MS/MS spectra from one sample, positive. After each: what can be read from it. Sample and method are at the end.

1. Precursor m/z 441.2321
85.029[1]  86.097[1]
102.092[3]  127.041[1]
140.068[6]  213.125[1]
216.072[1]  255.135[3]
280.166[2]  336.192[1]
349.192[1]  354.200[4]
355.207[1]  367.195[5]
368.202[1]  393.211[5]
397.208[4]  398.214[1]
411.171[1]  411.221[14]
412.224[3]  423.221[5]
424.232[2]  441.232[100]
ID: Tentative composition C18H34N4NaO7+. This ion alone may not settle the call. Elutes at 1.6 min.
Peak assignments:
- 85.029: C4H5O2+
- 86.097: C5H12N+
- 102.092: C5H12NO+
- 140.068: C5H11NNaO2+
- 213.125: C13H18NaO+
- 367.195: C15H28N4NaO5+ (loss of C3H6O2)
- 368.202: C17H31NNaO6+ (loss of CH3N3O)
- 393.211: C17H30N4NaO5+ (loss of CH4O2)
- 411.221: C17H32N4NaO6+ (loss of CH2O)
- 423.221: C18H32N4NaO6+ (loss of H2O)
- 424.232: C18H33N4NaO6+•
- 441.232: precursor

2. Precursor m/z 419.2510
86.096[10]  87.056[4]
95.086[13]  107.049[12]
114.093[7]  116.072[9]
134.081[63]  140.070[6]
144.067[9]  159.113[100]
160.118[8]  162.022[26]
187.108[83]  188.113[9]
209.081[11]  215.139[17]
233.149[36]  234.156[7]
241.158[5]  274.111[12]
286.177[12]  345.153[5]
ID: Tentative composition C18H35N4O7+. Elutes at 1.6 min.
Peak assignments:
- 86.096: C5H12N+
- 87.056: C3H7N2O+
- 95.086: C7H11+
- 107.049: C7H7O+
- 134.081: C5H12NO3+
- 159.113: C7H15N2O2+
- 187.108: C8H15N2O3+
- 215.139: C10H19N2O3+
- 233.149: C10H21N2O4+
- 286.177: C13H24N3O4+

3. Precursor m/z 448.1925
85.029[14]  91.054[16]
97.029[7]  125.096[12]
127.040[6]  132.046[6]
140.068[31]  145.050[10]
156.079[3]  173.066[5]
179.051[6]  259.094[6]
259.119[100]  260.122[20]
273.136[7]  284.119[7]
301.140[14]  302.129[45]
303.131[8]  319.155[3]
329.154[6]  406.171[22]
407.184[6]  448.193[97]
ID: Tentatively NC1=NC2NCC(CNc3ccc(C(=O)NC(CCC(=O)O)C(=O)O)cc3)NC2C(=O)N1 (C19H25N7O6, [M+H]+). Class: Carboxylic acids and derivatives. A better scan would help confirm this. Elutes at 1.6 min.
Ranked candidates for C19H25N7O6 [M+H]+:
- NC1=NC2NCC(CNc3ccc(C(=O)NC(CCC(=O)O)C(=O)O)cc3)NC2C(=O)N1, p=0.53
- none of these, p=0.47
Peak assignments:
- 85.029: C4H5O2+
- 91.054: C7H7+
- 97.029: C5H5O2+
- 125.096: C8H13O+
- 127.040: C6H7O3+
- 273.136: C14H17N4O2+
- 302.129: C17H14N6+•
- 406.171: C18H24N5O6+ (loss of CH2N2)
- 448.193: precursor

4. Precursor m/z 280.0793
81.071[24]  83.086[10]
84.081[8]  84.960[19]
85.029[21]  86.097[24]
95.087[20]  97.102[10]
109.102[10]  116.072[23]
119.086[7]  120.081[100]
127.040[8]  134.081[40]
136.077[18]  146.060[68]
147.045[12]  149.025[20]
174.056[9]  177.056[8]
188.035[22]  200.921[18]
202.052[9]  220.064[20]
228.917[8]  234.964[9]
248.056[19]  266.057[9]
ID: Low-mass fragments fit 134.081 C5H12NO3+, 127.040 C6H7O3+, 120.081 C8H10N+, 97.102 C7H13+, 95.087 C7H11+, 86.097 C5H12N+, 85.029 C4H5O2+, 84.081 C5H10N+, 83.086 C6H11+, 81.071 C6H9+. Possible markers: 120.081 (phenylalanine immonium), 86.097 (leucine or isoleucine immonium). Elutes at 1.6 min.

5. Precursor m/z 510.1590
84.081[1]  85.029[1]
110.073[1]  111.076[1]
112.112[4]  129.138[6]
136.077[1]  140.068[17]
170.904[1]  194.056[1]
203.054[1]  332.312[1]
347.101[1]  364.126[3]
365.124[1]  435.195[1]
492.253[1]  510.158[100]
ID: Likely formula C21H29NO12 ([M+Na]+, ion C21H29NNaO12+). This ion alone may not settle the call. Elutes at 1.7 min.
Peak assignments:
- 84.081: C5H10N+
- 112.112: C7H14N+
- 136.077: C8H10NO+
- 140.068: C5H11NNaO2+
- 364.126: C14H22NO10+
- 365.124: C18H21O8+
- 510.158: precursor

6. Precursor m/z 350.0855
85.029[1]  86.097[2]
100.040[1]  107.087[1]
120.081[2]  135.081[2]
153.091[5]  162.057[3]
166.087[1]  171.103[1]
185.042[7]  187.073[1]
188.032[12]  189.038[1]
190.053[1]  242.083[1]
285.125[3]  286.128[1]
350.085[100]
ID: Likely formula C14H17NO8 ([M+Na]+, ion C14H17NNaO8+). A better scan would help confirm this. Elutes at 1.7 min.
Ranked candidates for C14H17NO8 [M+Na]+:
- HBOA + O-Hex, O=C1Nc2ccccc2OC1OC1OC(CO)C(O)C(O)C1O, p=0.31
- O=C1Oc2ccccc2NC1OC1OC(CO)C(O)C(O)C1O, p=0.05
- none of these, p=0.64
Peak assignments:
- 85.029: C4H5O2+
- 86.097: C5H12N+
- 100.040: C4H6NO2+
- 107.087: C8H11+
- 120.081: C8H10N+
- 135.081: C9H11O+
- 153.091: C9H13O2+
- 166.087: C9H12NO2+
- 171.103: C9H15O3+
- 185.042: C6H10NaO5+
- 187.073: C10H12NaO2+
- 188.032: C8H7NNaO3+
- 350.085: precursor

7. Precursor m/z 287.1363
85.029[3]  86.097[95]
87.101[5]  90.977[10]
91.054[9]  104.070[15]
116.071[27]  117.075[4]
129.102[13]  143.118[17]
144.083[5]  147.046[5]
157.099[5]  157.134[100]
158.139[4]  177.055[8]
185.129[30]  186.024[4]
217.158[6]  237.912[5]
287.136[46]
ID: Tentatively Propacetamol, CCN(CC)CC(=O)Oc1ccc(NC(C)=O)cc1 (C14H20N2O3, [M+Na]+). A better scan would help confirm this. Elutes at 1.7 min.
Ranked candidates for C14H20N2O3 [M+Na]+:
- Propacetamol, CCN(CC)CC(=O)Oc1ccc(NC(C)=O)cc1, p=0.50
- none of these, p=0.50
Peak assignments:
- 86.097: C5H12N+
- 91.054: C7H7+
- 104.070: C4H10NO2+
- 116.071: C5H10NO2+
- 129.102: C6H13N2O+
- 143.118: C7H15N2O+
- 157.134: C8H17N2O+
- 177.055: C10H9O3+
- 185.129: C9H17N2O2+
- 287.136: precursor

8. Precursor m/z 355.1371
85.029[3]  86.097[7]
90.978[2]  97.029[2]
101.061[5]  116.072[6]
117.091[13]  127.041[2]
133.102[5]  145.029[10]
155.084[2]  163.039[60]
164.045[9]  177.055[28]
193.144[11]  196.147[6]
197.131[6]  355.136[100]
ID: Low-mass fragments fit 133.102 C10H13+, 116.072 C5H10NO2+, 101.061 C5H9O2+, 86.097 C5H12N+. Elutes at 1.7 min.

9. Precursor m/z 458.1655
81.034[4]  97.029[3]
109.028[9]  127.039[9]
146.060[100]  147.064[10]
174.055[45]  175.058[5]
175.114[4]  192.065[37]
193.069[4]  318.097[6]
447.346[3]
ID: Tentative composition C20H28NO11+. Elutes at 1.7 min.
Peak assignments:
- 81.034: C5H5O+
- 109.028: C6H5O2+
- 127.039: C6H7O3+
- 146.060: C9H8NO+
- 174.055: C10H8NO2+
- 192.065: C10H10NO3+

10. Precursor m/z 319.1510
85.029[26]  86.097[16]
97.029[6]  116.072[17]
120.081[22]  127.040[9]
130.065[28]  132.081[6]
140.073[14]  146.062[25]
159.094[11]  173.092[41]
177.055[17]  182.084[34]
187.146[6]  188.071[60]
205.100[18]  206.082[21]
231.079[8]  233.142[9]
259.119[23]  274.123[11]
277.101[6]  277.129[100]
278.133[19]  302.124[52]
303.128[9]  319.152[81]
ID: Tentative composition C14H19N6O3+. A better scan would help confirm this. Elutes at 1.7 min.
Peak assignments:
- 85.029: C4H5O2+
- 86.097: C5H12N+
- 97.029: C5H5O2+
- 120.081: C8H10N+
- 127.040: C6H7O3+
- 130.065: C9H8N+
- 132.081: C9H10N+
- 173.092: C7H13N2O3+
- 177.055: C10H9O3+
- 182.084: C12H10N2+•
- 188.071: C11H10NO2+
- 206.082: C11H12NO3+
- 259.119: C13H15N4O2+ (loss of CH4N2O)
- 277.129: C13H17N4O3+ (loss of CH2N2)
- 302.124: C14H16N5O3+ (loss of NH3)
- 319.152: precursor

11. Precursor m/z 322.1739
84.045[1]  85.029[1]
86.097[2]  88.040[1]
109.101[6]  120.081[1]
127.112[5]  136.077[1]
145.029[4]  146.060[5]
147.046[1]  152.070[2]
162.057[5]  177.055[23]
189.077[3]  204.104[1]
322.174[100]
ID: Likely formula C14H25N3O4 ([M+Na]+, ion C14H25N3NaO4+). This ion alone may not settle the call. Elutes at 1.8 min.
Peak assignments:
- 86.097: C5H12N+
- 109.101: C8H13+
- 120.081: C8H10N+
- 127.112: C8H15O+
- 145.029: C9H5O2+
- 146.060: C9H8NO+
- 152.070: C8H10NO2+
- 177.055: C10H9O3+
- 189.077: C9H12NNaO2+•
- 322.174: precursor

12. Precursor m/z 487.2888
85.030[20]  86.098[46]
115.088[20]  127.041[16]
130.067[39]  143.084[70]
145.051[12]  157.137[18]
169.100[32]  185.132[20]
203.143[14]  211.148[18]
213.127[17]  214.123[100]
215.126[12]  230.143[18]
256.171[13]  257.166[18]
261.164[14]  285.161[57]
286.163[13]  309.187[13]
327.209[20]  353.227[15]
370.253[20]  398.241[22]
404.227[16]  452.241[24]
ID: Tentative composition C21H39N6O7+. Elutes at 1.8 min.
Peak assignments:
- 85.030: C4H5O2+
- 127.041: C9H5N+•
- 145.051: C7H5N4+
- 169.100: C13H13+
- 185.132: C14H17+
- 203.143: C14H19O+
- 211.148: C16H19+
- 213.127: C15H17O+
- 214.123: C14H16NO+
- 256.171: C17H22NO+
- 257.166: C16H21N2O+
- 309.187: C10H25N6O5+
- 370.253: C15H36N3O7+
- 398.241: C18H32N5O5+ (loss of C3H7NO2)

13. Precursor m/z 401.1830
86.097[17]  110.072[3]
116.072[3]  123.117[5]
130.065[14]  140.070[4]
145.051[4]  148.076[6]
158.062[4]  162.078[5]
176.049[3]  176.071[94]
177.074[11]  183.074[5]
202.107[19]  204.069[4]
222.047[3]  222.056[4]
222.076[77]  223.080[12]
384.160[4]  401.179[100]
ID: Candidate ion formulas, none certain: C17H29N4O5S+ (score 0.13, explains 97%). Low-mass fragments fit 130.065 C9H8N+, 123.117 C9H15+, 86.097 C5H12N+. Possible markers: 86.097 (leucine or isoleucine immonium). Elutes at 1.8 min.

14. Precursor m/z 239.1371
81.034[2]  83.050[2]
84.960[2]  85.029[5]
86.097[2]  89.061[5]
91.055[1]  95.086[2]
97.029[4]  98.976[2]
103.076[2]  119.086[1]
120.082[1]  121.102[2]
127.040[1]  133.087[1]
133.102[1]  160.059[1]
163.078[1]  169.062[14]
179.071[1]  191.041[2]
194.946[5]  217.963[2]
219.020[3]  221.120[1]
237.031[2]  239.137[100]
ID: The ion is C10H20N2NaO3+. This ion alone may not settle the call. Elutes at 1.8 min.

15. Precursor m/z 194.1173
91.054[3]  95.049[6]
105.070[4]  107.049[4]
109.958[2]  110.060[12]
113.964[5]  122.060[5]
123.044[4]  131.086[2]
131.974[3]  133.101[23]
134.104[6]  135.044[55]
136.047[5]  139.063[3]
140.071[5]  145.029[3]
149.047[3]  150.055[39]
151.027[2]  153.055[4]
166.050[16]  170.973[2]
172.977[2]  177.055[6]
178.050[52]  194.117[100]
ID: Tentative composition C11H16NO2+. Elutes at 1.8 min.
Peak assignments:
- 91.054: C7H7+
- 95.049: C6H7O+ (loss of C5H9NO)
- 105.070: C8H9+ (loss of C3H7NO2)
- 107.049: C7H7O+ (loss of C4H9NO)
- 110.060: C6H8NO+ (loss of C5H8O)
- 122.060: C7H8NO+ (loss of C4H8O)
- 123.044: C7H7O2+ (loss of C4H9N)
- 133.101: C10H13+ (loss of CH3NO2)
- 135.044: C8H7O2+ (loss of C3H9N)
- 140.071: C7H10NO2+ (loss of C4H6)
- 150.055: C8H8NO2+ (loss of C3H8)
- 194.117: precursor

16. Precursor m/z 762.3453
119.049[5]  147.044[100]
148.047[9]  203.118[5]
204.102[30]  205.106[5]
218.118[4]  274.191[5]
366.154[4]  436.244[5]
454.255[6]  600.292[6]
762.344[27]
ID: Likely formula C37H51N3O14 ([M+H]+, ion C37H52N3O14+). Elutes at 1.8 min.
Ranked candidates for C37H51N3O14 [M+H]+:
- O=C(C=Cc1ccc(OC2OC(CO)C(O)C(O)C2O)cc1)NCCCCNCCCNC(=O)C=Cc1ccc(OC2OC(CO)C(O)C(O)C2O)cc1 (in silico), p=0.13
- none of these, p=0.87
Peak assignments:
- 119.049: C8H7O+
- 147.044: C9H7O2+
- 203.118: C12H15N2O+
- 204.102: C12H14NO2+
- 274.191: C16H24N3O+
- 366.154: C18H24NO7+
- 436.244: C22H34N3O6+
- 454.255: C22H36N3O7+
- 600.292: C31H42N3O9+
- 762.344: precursor

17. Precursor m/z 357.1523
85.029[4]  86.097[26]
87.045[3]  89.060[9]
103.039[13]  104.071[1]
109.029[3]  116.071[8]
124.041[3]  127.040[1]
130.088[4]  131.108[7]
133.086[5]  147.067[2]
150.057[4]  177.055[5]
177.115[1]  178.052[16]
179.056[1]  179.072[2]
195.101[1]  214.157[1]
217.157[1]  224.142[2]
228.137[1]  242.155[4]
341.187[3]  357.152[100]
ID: Low-mass fragments fit 116.071 C5H10NO2+, 109.029 C6H5O2+, 104.071 C4H10NO2+, 103.039 C4H7O3+, 89.060 C4H9O2+, 87.045 C4H7O2+, 86.097 C5H12N+, 85.029 C4H5O2+. Possible markers: 89.060 (polyethylene glycol unit), 86.097 (leucine or isoleucine immonium). Elutes at 1.8 min.

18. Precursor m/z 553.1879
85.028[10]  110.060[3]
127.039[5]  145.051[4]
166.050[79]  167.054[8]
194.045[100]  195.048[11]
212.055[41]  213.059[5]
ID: [M+NH4]+ of C21H29NO15; a weak lead is DIBOA dihexose, COc1ccc2c(c1)OC(OC1OC(CO)C(O)C(OC3OC(CO)C(O)C(O)C3O)C1O)C(=O)N2O or something close to it. Class: Benzoxazines. Elutes at 1.8 min.
Ranked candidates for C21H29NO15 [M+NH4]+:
- DIBOA dihexose, COc1ccc2c(c1)OC(OC1OC(CO)C(O)C(OC3OC(CO)C(O)C(O)C3O)C1O)C(=O)N2O, p=0.26
- COc1ccc2c(c1)OC(OC1OC(CO)C(O)C(O)C1O)C(=O)N2OC1OC(CO)C(O)C(O)C1O, p=0.13
- COc1ccc2c(c1)OC(OC1OC(COC3OC(CO)C(O)C(O)C3O)C(O)C(O)C1O)C(=O)N2O (in silico), p=0.05
- COc1ccc2c(c1)OC(OC1OC(CO)C(OC3OC(CO)C(O)C(O)C3O)C(O)C1O)C(=O)N2O (in silico), p=0.03
- DIMBOA + O-Hex-Hex, COc1ccc2c(c1)OC(OC1OC(CO)C(O)C(O)C1OC1OC(CO)C(O)C(O)C1O)C(=O)N2O (in silico), p=0.03
- none of these, p=0.50
Peak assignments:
- 85.028: C4H5O2+
- 127.039: C6H7O3+
- 166.050: C8H8NO3+
- 194.045: C9H8NO4+
- 212.055: C9H10NO5+

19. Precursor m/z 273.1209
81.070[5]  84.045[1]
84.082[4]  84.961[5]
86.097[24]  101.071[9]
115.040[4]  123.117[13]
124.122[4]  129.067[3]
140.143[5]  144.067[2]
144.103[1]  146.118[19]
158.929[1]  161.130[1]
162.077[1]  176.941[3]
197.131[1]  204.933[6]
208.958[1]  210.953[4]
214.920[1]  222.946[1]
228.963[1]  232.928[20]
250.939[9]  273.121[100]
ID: Low-mass fragments fit 123.117 C9H15+, 101.071 C4H9N2O+, 86.097 C5H12N+, 84.082 C5H10N+, 84.045 C4H6NO+, 81.070 C6H9+. Possible markers: 86.097 (leucine or isoleucine immonium), 84.082 (lysine or pipecolate immonium). Elutes at 1.8 min.

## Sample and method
Organism: Zea mays
Instrument: Q-Exactive
Preparation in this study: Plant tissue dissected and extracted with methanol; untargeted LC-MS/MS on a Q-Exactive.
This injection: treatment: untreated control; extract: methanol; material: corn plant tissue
Title: Corn-Bacillus Interaction V
Keywords: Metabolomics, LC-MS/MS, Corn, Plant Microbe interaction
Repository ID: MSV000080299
